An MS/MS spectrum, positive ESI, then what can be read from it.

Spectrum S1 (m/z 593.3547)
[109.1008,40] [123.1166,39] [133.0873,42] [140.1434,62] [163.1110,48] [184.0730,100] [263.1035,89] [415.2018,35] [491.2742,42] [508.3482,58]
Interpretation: Fragments with one fitting formula: 140.1434 C9H18N+, 123.1166 C9H15+, 109.1008 C8H13+. No formula scored well. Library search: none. Retention 30.6 min.

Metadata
Source: Homo sapiens
Mass spectrometer: LTQ Orbitrap Velos
Material: primary human airway epithelial cells
Treatment: icMERS-CoV infection
Method: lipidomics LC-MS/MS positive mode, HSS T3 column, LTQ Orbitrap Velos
Time: 48 h
Data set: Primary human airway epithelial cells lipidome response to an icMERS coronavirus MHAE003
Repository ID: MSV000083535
